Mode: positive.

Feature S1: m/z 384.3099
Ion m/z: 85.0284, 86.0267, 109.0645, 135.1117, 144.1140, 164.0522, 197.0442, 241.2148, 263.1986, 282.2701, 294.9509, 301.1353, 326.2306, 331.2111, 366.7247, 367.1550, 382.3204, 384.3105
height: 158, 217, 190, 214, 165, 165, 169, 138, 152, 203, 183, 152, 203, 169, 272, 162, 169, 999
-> Best ion formula, uncertain: C22H42NO4+. This scan alone may not settle the call. Much of the strong signal is not assigned to this ion. tR 5.7 min.

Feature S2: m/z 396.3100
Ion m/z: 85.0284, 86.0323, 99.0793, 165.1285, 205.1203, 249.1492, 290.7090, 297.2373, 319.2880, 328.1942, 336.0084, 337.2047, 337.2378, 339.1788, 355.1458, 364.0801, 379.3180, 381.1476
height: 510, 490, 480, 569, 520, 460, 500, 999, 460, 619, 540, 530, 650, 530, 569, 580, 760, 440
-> Losses from the precursor: C3H9N to 337.2378. Low-mass fragments fit 165.1285 C11H17O+, 85.0284 C4H5O2+. tR 5.7 min.

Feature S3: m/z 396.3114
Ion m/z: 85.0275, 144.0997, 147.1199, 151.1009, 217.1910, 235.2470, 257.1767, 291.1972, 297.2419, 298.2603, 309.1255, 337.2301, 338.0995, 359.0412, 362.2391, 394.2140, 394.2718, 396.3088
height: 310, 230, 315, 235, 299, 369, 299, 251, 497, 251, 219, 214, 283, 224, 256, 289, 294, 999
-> Best ion formula, uncertain: C23H42NO4+. Much of the strong signal is not assigned to this ion. tR 5.8 min.

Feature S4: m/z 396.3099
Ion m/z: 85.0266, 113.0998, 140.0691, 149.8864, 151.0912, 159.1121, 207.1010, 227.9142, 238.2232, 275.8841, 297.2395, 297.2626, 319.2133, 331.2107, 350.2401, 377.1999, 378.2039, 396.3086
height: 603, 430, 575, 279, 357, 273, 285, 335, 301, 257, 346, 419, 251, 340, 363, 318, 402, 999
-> Best ion formula, uncertain: C23H42NO4+. This scan alone may not settle the call. Much of the strong signal is not assigned to this ion. tR 5.8 min.

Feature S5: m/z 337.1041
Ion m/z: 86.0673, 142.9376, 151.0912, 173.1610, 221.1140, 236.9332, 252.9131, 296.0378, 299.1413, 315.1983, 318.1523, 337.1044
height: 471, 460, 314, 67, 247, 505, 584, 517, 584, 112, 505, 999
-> Best ion formula, uncertain: C18H18NaO5+. This ion alone may not settle the call. Much of the strong signal is not assigned to this ion. tR 5.8 min.

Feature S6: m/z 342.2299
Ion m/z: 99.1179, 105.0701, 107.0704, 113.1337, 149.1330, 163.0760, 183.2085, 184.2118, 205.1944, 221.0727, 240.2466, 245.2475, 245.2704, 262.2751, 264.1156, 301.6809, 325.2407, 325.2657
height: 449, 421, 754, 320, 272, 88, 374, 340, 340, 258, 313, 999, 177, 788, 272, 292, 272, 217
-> Low-mass fragments fit 107.0704 C4H11O3+, 105.0701 C8H9+, 99.1179 C7H15+. tR 5.8 min.

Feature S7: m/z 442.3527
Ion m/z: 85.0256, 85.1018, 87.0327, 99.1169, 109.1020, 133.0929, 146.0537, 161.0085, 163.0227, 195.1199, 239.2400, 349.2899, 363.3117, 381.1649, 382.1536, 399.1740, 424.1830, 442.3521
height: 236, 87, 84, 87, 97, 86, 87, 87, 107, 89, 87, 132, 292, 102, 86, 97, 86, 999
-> Best ion formula, uncertain: C25H48NO5+. tR 5.9 min.

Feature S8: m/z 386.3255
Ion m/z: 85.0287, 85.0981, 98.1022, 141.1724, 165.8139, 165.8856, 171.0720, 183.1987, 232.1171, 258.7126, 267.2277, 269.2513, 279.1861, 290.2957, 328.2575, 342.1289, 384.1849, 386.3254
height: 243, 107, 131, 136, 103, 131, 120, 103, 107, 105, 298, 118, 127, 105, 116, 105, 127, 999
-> Best ion formula, uncertain: C22H44NO4+. This scan alone may not settle the call. Much of the strong signal is not assigned to this ion. tR 5.9 min.

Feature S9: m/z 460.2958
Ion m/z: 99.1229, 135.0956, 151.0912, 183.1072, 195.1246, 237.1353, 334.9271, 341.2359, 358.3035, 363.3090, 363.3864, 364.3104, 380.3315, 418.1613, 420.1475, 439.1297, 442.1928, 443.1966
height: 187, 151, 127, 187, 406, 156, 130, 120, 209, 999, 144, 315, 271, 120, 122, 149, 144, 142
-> Losses from the precursor: HPO3 to 380.3315. tR 5.9 min.

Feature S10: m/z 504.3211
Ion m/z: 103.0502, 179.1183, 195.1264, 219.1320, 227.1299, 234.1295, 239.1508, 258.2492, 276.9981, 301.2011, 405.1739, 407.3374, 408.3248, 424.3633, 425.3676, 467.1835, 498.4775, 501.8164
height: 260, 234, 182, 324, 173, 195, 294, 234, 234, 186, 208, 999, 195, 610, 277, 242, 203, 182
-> Losses from the precursor: SO3 to 424.3633. Best ion formula, uncertain: C22H50NO9S+. This scan alone may not settle the call. Much of the strong signal is not assigned to this ion. tR 5.9 min.

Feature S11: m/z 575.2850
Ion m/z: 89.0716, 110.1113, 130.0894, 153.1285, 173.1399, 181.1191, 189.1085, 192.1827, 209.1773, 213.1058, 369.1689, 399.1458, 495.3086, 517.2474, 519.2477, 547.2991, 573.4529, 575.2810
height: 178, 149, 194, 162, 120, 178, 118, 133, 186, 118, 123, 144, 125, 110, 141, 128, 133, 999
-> Low-mass fragments fit 153.1285 C10H17O+, 89.0716 C3H9N2O+. tR 6.0 min.

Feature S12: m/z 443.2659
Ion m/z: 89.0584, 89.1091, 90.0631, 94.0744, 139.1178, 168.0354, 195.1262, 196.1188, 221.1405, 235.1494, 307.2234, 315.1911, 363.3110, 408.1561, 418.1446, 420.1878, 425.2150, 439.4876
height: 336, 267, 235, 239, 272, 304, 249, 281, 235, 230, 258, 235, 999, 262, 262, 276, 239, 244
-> Losses from the precursor: SO3 to 363.3110. Low-mass fragments fit 89.0584 C4H9O2+. Possible markers: 89.0584 (polyethylene glycol unit). tR 6.0 min.

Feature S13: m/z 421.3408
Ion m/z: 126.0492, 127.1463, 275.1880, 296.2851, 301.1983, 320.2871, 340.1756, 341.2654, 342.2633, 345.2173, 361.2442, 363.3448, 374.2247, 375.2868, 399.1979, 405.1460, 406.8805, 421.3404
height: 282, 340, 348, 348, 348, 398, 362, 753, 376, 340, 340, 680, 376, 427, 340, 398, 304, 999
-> Best ion formula, uncertain: C23H46N2NaO3+. This scan alone may not settle the call. Much of the strong signal is not assigned to this ion. tR 6.0 min.

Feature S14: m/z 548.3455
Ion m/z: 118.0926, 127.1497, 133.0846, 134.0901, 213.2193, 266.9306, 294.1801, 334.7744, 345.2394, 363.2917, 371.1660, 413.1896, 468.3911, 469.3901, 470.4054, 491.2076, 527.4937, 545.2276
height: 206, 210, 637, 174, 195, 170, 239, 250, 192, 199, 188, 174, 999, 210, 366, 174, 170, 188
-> Losses from the precursor: SO3 to 468.3911. Best ion formula, uncertain: C24H54NO10S+. This scan alone may not settle the call. tR 6.0 min.

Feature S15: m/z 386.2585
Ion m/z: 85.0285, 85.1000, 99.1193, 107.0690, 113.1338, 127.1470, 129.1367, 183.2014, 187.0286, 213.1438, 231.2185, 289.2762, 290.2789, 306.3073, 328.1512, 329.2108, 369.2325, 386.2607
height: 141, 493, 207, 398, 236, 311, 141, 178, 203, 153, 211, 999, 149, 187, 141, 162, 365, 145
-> Losses from the precursor: NH3 to 369.2325. Best ion formula, uncertain: C17H40NO6S+. This ion alone may not settle the call. tR 6.0 min.

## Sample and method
Source: Homo sapiens
Mass spectrometer: maXis
Clinical group: healthy
Treatment: personal products before study
Time: week 0.5
Material: skin swab, Armpit
Method: C18 positive ESI, maXis Q-TOF
Study: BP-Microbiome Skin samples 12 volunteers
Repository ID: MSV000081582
